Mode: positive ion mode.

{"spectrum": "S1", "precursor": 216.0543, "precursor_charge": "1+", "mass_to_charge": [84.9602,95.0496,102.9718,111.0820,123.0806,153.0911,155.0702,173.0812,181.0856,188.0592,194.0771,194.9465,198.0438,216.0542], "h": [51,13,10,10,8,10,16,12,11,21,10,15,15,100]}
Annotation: Losses from the precursor: H2O to 198.0438, CO to 188.0592. Small ions: 155.0702 C8H11O3+, 95.0496 C6H7O+. RT = 1.1 min

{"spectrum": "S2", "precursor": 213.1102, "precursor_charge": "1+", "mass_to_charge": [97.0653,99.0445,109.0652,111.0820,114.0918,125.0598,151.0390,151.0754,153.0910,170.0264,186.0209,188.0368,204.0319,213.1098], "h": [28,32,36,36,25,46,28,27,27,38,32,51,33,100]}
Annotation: Tentative composition C9H18NaO4+. Much of the strong signal is not assigned to this ion. RT = 1.1 min

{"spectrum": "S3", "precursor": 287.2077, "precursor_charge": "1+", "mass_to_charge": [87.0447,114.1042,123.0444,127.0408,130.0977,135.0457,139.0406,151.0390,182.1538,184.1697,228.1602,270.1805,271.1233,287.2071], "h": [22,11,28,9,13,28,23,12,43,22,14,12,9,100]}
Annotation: Losses from the precursor: NH3 to 270.1805. Small ions: 130.0977 C5H12N3O+, 87.0447 C4H7O2+. RT = 1.1 min

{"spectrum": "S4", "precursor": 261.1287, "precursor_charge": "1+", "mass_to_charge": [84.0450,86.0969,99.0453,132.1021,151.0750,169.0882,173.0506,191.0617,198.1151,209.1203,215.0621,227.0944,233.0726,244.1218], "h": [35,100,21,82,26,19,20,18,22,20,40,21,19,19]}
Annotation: Small ions: 132.1021 C6H14NO2+, 86.0969 C5H12N+, 84.0450 C4H6NO+. Possible markers: 86.0969 (leucine or isoleucine immonium), 84.0450 (glutamate or glutamine fragment). RT = 1.2 min

{"spectrum": "S5", "precursor": 165.0910, "precursor_charge": "1+", "mass_to_charge": [84.9602,93.0703,95.0859,107.0858,109.0651,121.0649,123.0806,124.0838,125.0598,141.9784,147.0804,148.1119,149.0597,165.0908], "h": [16,6,10,8,10,6,100,10,6,5,5,9,12,8], "assignment": ["","C7H9+ loss of C3H4O2","C7H11+ loss of C3H2O2","C8H11+ loss of C2H2O2","C7H9O+ loss of C3H4O","C8H9O+ loss of C2H4O","","","C7H9O2+ loss of C3H4","","C10H11O+ loss of H2O","","C9H9O2+ loss of CH4","precursor"]}
Annotation: C10H13O2+; most likely C10H12O2 as [M+H]+. No structure assigned. RT = 1.2 min

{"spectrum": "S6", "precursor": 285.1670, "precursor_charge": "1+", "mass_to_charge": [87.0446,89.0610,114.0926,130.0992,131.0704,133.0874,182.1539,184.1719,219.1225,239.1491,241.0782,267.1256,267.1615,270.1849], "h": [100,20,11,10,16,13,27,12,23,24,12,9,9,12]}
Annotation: Small ions: 131.0704 C6H11O3+, 87.0446 C4H7O2+. RT = 1.2 min

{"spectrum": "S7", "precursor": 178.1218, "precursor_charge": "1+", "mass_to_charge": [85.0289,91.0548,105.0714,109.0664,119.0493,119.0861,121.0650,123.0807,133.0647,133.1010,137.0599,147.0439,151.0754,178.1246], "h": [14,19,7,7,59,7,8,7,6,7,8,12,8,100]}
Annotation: Losses from the precursor: CH3NO to 133.1010, C2H7N to 133.0647, C3H9N to 119.0493. Small ions: 133.1010 C10H13+, 121.0650 C8H9O+, 119.0861 C9H11+, 91.0548 C7H7+. Possible markers: 91.0548 (benzyl or tropylium). RT = 1.2 min

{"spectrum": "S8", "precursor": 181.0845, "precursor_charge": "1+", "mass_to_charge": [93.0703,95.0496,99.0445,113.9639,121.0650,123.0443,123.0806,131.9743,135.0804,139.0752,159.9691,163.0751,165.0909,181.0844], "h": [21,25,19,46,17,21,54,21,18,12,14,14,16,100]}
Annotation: Losses from the precursor: H2O to 163.0751, C2H2O to 139.0752. Small ions: 135.0804 C9H11O+, 123.0443 C7H7O2+, 121.0650 C8H9O+, 99.0445 C5H7O2+, 95.0496 C6H7O+, 93.0703 C7H9+. RT = 1.2 min

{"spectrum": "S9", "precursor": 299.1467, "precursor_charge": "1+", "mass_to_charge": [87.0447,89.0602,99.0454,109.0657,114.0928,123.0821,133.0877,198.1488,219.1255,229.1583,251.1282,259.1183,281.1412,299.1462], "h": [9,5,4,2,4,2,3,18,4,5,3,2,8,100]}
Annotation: Small ions: 89.0602 C4H9O2+, 87.0447 C4H7O2+. Possible markers: 89.0602 (polyethylene glycol unit). RT = 1.2 min

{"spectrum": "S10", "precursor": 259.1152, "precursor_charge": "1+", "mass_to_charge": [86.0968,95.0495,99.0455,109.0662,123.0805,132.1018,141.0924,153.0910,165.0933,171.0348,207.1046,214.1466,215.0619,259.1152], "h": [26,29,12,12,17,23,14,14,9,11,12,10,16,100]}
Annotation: Small ions: 95.0495 C6H7O+, 86.0968 C5H12N+. Possible markers: 86.0968 (leucine or isoleucine immonium). RT = 1.3 min

{"spectrum": "S11", "precursor": 248.1857, "precursor_charge": "1+", "mass_to_charge": [81.0714,85.0654,95.0506,99.0445,107.0871,109.0652,111.0808,121.1014,125.0977,149.0959,161.0983,167.1067,185.1176,195.1015], "h": [12,53,12,34,17,18,34,22,14,23,28,100,34,24], "assignment": ["","C5H9O+","","C5H7O2+","","C7H9O+","C7H11O+","C9H13+","","C10H13O+ loss of C2H13NO3","","C10H15O2+ loss of C2H11NO2","C10H17O3+ loss of C2H9NO",""]}
Annotation: C12H26NO4+; most likely C12H22O4 as [M+NH4]+. No structure assigned. RT = 1.3 min

{"spectrum": "S12", "precursor": 243.0863, "precursor_charge": "1+", "mass_to_charge": [81.0705,95.0496,102.0917,109.0664,123.0443,123.1170,140.0468,155.0702,165.0546,181.0495,193.0495,193.1387,207.0650,215.0589], "h": [18,39,89,20,22,29,61,100,21,64,25,22,28,29], "assignment": ["C6H9+","C6H7O+","","","C7H7O2+","","C7H8O3+•","C8H11O3+ loss of C3H4O3","C9H9O3+ loss of C2H6O3","C9H9O4+ loss of C2H6O2","C10H9O4+ loss of CH6O2","","C11H11O4+ loss of 2 H2O",""]}
Annotation: Tentatively 2,3-dihydroxy-1-(4-hydroxy-3,5-dimethoxyphenyl)propan-1-one, COc1cc(C(=O)C(O)CO)cc(OC)c1O (C11H14O6, [M+H]+). RT = 1.3 min.
Ranked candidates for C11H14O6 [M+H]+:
- 2,3-dihydroxy-1-(4-hydroxy-3,5-dimethoxyphenyl)propan-1-one, COc1cc(C(=O)C(O)CO)cc(OC)c1O 0.59
- methyl 2-hydroxy-2-(4-hydroxy-3,5-dimethoxyphenyl)acetate, COC(=O)C(O)c1cc(OC)c(O)c(OC)c1 0.03
- none of these 0.38

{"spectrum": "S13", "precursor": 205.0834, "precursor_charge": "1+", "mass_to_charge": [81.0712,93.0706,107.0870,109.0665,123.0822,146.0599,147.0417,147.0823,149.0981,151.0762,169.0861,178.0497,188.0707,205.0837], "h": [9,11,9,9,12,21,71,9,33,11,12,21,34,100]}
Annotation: Tentative composition C10H14NaO3+. A better scan would help confirm this. RT = 1.3 min

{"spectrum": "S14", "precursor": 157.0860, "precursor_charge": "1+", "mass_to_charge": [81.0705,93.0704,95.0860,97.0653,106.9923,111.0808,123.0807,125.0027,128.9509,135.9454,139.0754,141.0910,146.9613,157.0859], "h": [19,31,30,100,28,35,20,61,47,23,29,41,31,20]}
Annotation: C8H13O3+; most likely C8H12O3 as [M+H]+. No structure assigned. RT = 1.3 min

{"spectrum": "S15", "precursor": 290.1957, "precursor_charge": "1+", "mass_to_charge": [109.0650,123.0442,139.0390,140.0424,147.0440,151.0753,161.0620,165.0546,207.0652,209.1173,259.1150,260.1186], "h": [5,58,100,5,16,11,5,16,11,6,66,5], "assignment": ["C7H9O+","C7H7O2+","C7H7O3+","","C9H7O2+","C9H11O2+","","","","C12H17O3+ loss of C2H11NO2","",""]}
Annotation: Tentative composition C14H28NO5+. This ion alone may not settle the call. RT = 1.3 min

{"spectrum": "S16", "precursor": 449.1555, "precursor_charge": "1+", "mass_to_charge": [84.0449,101.0724,123.0456,130.0499,131.0550,139.0406,147.0459,147.0763,148.0817,151.0389,181.0515,193.0522,303.0858,304.0946], "h": [17,5,12,74,5,6,6,100,5,32,5,4,60,11], "assignment": ["C4H6NO+","","","C5H8NO3+","","","","C5H11N2O3+","","C8H7O3+","","","C16H15O6+","C16H16O6+•"]}
Annotation: C21H25N2O9+; most likely C21H24N2O9 as [M+H]+. No structure assigned. RT = 1.4 min.
Ranked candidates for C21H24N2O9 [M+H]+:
- NC(=O)CCC(NCc1c(O)cc(O)c2c1OC(c1ccc(O)c(O)c1)C(O)C2)C(=O)O (in silico) 0.15
- none of these 0.85

{"spectrum": "S17", "precursor": 283.1513, "precursor_charge": "1+", "mass_to_charge": [89.0602,90.0645,95.0506,99.0454,109.0662,133.0860,177.1124,202.1072,225.1136,239.0623,239.1485,257.0694,265.1411,283.1508], "h": [27,2,2,2,2,15,3,4,4,2,6,2,5,100], "assignment": ["C4H9O2+","","","","","C6H13O3+","C8H17O4+","","","","","","C13H22NaO4+ loss of H2O","precursor"]}
Annotation: C13H24NaO5+; most likely C13H24O5 as [M+Na]+. No structure assigned. A better scan would help confirm this. RT = 1.4 min

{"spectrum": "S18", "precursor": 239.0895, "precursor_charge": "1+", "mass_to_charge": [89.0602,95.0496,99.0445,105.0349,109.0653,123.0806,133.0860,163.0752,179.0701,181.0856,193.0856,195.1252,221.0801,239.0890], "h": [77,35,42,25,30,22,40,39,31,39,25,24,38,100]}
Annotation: Tentative composition C10H16NaO5+. A better scan would help confirm this. RT = 1.4 min

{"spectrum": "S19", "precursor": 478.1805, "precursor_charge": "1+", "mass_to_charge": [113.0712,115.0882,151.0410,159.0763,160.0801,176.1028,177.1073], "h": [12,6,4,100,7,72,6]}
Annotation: Small ions: 159.0763 C6H11N2O3+, 113.0712 C5H9N2O+. RT = 1.4 min

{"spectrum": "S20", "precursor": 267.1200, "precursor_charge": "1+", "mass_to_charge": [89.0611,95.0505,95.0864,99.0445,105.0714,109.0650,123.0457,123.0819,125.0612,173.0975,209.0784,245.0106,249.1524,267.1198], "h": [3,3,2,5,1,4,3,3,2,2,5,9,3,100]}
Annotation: Tentative composition C12H20NaO5+. RT = 1.4 min

{"spectrum": "S21", "precursor": 228.1592, "precursor_charge": "1+", "mass_to_charge": [85.0653,95.0861,109.0651,123.0806,125.0600,141.0550,149.0963,151.0752,165.0908,167.0703,167.1065,181.0495,183.1040,195.0654], "h": [29,20,36,100,22,24,20,26,73,53,41,23,28,25], "assignment": ["C5H9O+","C7H11+","C7H9O+","","C7H9O2+","C7H9O3+ loss of C5H13N","C10H13O+ loss of C2H9NO2","C9H11O2+ loss of C3H11NO","C10H13O2+ loss of C2H9NO","","C10H15O2+ loss of C2H7NO","","",""]}
Annotation: C12H22NO3+; most likely C12H18O3 as [M+NH4]+. No structure assigned. RT = 1.4 min.
Ranked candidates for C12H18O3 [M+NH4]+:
- Jasmonic acid, CCC=CCC1C(=O)CCC1CC(=O)O 0.10
- none of these 0.90

{"spectrum": "S22", "precursor": 453.1387, "precursor_charge": "1+", "mass_to_charge": [85.0289,123.0442,124.0490,139.0389,140.0424,147.0441,151.0410,165.0546,207.0682,291.0858], "h": [9,53,4,100,8,15,7,19,5,21], "assignment": ["C4H5O2+","C7H7O2+","","C7H7O3+","","C9H7O2+","","C9H9O3+","","C15H15O6+"]}
Annotation: [M+H]+ of C21H24O11; a weak lead is Catechin 7-O-glucopyranoside, OCC1OC(Oc2cc(O)c3c(c2)OC(c2ccc(O)c(O)c2)C(O)C3)C(O)C(O)C1O or something close to it. Likely class: Flavonoids. RT = 1.5 min.
Ranked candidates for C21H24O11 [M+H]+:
- Catechin 7-O-glucopyranoside, OCC1OC(Oc2cc(O)c3c(c2)OC(c2ccc(O)c(O)c2)C(O)C3)C(O)C(O)C1O 0.50
- Catechin-5-O-glucoside, OCC1OC(Oc2cc(O)cc3c2CC(O)C(c2ccc(O)c(O)c2)O3)C(O)C(O)C1O 0.17
- Catechin 4'-O-glucopyranoside, OCC1OC(Oc2ccc(C3Oc4cc(O)cc(O)c4CC3O)cc2O)C(O)C(O)C1O 0.07
- Catechin 3'-glucoside, OCC1OC(Oc2cc(C3Oc4cc(O)cc(O)c4CC3O)ccc2O)C(O)C(O)C1O 0.05
- none of these 0.21

{"spectrum": "S23", "precursor": 204.1591, "precursor_charge": "1+", "mass_to_charge": [79.0557,81.0705,95.0860,105.0706,109.0651,123.0806,141.0909,147.0824,149.0251,151.0753,158.0389,169.0858,187.0965,188.0731], "h": [8,19,29,12,22,100,22,6,6,63,8,48,27,7], "assignment": ["","C6H9+","C7H11+","C8H9+ loss of C2H13NO3","C7H9O+ loss of C3H13NO2","","C8H13O2+ loss of C2H9NO","","","","","","",""]}
Annotation: C10H22NO3+; most likely C10H18O3 as [M+NH4]+. No structure assigned. RT = 1.5 min

{"spectrum": "S24", "precursor": 392.1335, "precursor_charge": "1+", "mass_to_charge": [123.0441,139.0389,147.0439,149.0233,150.0266,151.0389,152.0424,165.0544,167.0339,167.0703,181.0493,193.0495,303.0860,304.0892], "h": [19,10,8,60,10,64,7,8,7,6,9,6,100,22], "assignment": ["C7H7O2+","C7H7O3+","C9H7O2+","C8H5O3+","","C8H7O3+","","C9H9O3+","C8H7O4+","C9H11O3+","C9H9O4+","C10H9O4+","C16H15O6+ loss of C3H7NO2",""]}
Annotation: C19H22NO8+; most likely C19H18O8 as [M+NH4]+. No structure assigned. RT = 1.5 min

{"spectrum": "S25", "precursor": 223.0941, "precursor_charge": "1+", "mass_to_charge": [95.0505,99.0445,107.0858,109.0649,111.0808,115.0393,123.0806,135.0805,149.0960,165.0908,177.0909,207.1001,207.1381,223.0940], "h": [4,5,3,3,3,4,4,3,4,3,2,4,3,100], "assignment": ["","C5H7O2+","C8H11+","C7H9O+","C7H11O+","C5H7O3+","","C9H11O+ loss of CH5NaO3","C10H13O+ loss of H3NaO3","C10H13O2+ loss of H3NaO2","","","","precursor"]}
Annotation: Tentative composition C10H16NaO4+. RT = 1.6 min

{"spectrum": "S26", "precursor": 227.0897, "precursor_charge": "1+", "mass_to_charge": [95.0497,99.0445,109.0651,109.1015,123.0805,125.0600,125.0963,149.0960,151.0752,151.1118,165.0911,167.0702,209.1536,227.0892], "h": [23,36,37,50,42,23,86,22,25,35,23,72,31,100], "assignment": ["C6H7O+","C5H7O2+","C7H9O+","C8H13+","","C7H9O2+","","","C9H11O2+ loss of H5NaO3","","","C9H11O3+ loss of H5NaO2","","precursor"]}
Annotation: C9H16NaO5+; most likely C9H16O5 as [M+Na]+. No structure assigned. This ion alone may not settle the call. RT = 1.6 min

{"spectrum": "S27", "precursor": 328.2327, "precursor_charge": "1+", "mass_to_charge": [89.0602,90.0635,133.0860,134.0893,177.1120,195.1228,200.1028,239.1487,283.1749,284.1781,328.2340], "h": [80,4,64,5,22,5,7,5,100,18,6], "assignment": ["C4H9O2+","","C6H13O3+","","C8H17O4+","C8H19O5+","","C10H23O6+ loss of C4H11NO","C12H27O7+ loss of C2H7N","","precursor"]}
Annotation: Tentatively CCOCCOCCOCCOCCOCCOCCO (C14H30O7, [M+NH4]+). Likely class: Organooxygen compounds. RT = 1.6 min.
Ranked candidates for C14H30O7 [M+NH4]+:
- CCOCCOCCOCCOCCOCCOCCO 0.62
- none of these 0.38

{"spectrum": "S28", "precursor": 485.3582, "precursor_charge": "1+", "mass_to_charge": [84.0813,102.0918,103.0950,123.1171,128.1071,184.1697,302.1959,485.3583], "h": [4,100,5,9,5,5,14,73], "assignment": ["C5H10N+ tetrahydropyridinium (piperidine type)","C5H12NO+","","C9H15+","C7H14NO+","C11H22NO+ (piece *C1CC(C)(C)N(CCO)C(C)(C)C1)","C15H28NO5+ (piece *OC(=O)CCC(=O)OC1CC(C)(C)N(CCO)C(C)(C)C1)","precursor"]}
Annotation: Likely CC1(C)CC(OC(=O)CCC(=O)OC2CC(C)(C)N(CCO)C(C)(C)C2)CC(C)(C)N1CCO (C26H48N2O6, [M+H]+). Likely class: Piperidines. RT = 1.6 min.
Ranked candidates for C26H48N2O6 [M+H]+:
- CC1(C)CC(OC(=O)CCC(=O)OC2CC(C)(C)N(CCO)C(C)(C)C2)CC(C)(C)N1CCO 0.72
- CCON1C(C)(C)CC(OC(=O)CCC(=O)OC2CC(C)(C)N(OCC)C(C)(C)C2)CC1(C)C 0.04
- none of these 0.24

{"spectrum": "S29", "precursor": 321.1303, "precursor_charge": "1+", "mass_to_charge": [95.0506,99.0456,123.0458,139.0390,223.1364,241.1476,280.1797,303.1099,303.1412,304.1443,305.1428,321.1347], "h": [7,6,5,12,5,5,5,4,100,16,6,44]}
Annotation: Tentative composition C12H26KO7+. This ion alone may not settle the call. Much of the strong signal is not assigned to this ion. RT = 1.6 min

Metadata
Source given for the study: environmental samples
Instrument: Q-Exactive
Preparation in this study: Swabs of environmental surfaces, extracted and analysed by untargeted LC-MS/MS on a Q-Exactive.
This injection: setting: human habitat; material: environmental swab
Title: MS Human Habitat Group 2
Tags: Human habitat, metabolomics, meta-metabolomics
